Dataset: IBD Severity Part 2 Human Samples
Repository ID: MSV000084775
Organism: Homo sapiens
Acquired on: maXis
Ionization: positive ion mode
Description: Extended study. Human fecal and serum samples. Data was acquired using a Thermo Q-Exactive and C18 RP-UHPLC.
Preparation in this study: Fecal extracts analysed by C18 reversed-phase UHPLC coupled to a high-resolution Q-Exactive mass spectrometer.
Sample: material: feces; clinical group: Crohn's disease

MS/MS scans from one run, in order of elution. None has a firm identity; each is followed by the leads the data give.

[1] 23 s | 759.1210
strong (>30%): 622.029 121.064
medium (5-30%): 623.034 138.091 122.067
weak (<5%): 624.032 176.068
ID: By mass alone: 138.091 C8H12NO+, 121.064 C8H9O+. Formula: undetermined. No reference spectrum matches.

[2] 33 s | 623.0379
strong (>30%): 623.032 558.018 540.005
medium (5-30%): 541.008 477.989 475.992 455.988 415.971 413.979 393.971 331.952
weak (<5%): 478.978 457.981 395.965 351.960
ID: Likely inorganic or metal-containing ion. A better scan would help confirm this. Confidence 0.78.

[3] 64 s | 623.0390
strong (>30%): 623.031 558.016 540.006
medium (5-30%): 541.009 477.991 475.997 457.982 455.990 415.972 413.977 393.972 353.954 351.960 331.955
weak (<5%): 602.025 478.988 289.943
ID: Likely inorganic or metal-containing ion. A better scan would help confirm this. Confidence 0.77.

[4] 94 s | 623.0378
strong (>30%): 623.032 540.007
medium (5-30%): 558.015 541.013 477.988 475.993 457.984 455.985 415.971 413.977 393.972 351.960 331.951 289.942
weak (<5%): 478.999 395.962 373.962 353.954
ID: Likely inorganic or metal-containing ion. A better scan would help confirm this. Confidence 0.78.

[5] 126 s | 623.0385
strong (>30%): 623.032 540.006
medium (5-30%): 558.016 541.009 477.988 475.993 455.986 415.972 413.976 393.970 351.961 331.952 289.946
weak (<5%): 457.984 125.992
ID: Likely inorganic or metal-containing ion. A better scan would help confirm this. Confidence 0.78.

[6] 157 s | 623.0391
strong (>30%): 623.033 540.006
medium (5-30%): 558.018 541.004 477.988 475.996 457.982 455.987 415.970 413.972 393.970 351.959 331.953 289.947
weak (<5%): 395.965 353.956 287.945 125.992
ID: Likely inorganic or metal-containing ion. A better scan would help confirm this. Confidence 0.76.

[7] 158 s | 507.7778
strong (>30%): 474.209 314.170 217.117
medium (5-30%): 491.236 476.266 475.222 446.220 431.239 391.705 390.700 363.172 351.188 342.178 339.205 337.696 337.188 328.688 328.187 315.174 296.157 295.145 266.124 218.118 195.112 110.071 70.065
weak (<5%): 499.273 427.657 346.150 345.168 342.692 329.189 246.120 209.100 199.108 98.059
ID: By mass alone: 110.071 C5H8N3+, 70.065 C4H8N+. Formula: undetermined. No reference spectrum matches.

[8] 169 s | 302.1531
strong (>30%): 159.091 [C10H11N2+] 132.080 [C9H10N+]
medium (5-30%): 170.060 [C11H8NO+] 160.092 144.080 [C10H10N+] 142.064 [C10H8N+] 133.083 130.065 [C9H8N+] 125.071 [C6H9N2O+] 117.057 [C8H7N+•] 116.071 [C5H10NO2+] 115.054 [C9H7+] 114.055 [C5H8NO2+] 70.065 [C4H8N+]
weak (<5%): 243.119 171.061 143.068 131.067 118.062 105.068
ID: Likely trp-pro, NC(Cc1c[nH]c2ccccc12)C(=O)N1CCCC1C(=O)O or a close isomer (C16H19N3O3, [M+H]+). Likely class: Carboxylic acids and derivatives. Confidence 0.84.
Candidates for C16H19N3O3 [M+H]+, with the chance of each: trp-pro, NC(Cc1c[nH]c2ccccc12)C(=O)N1CCCC1C(=O)O (0.84); not listed (0.16)
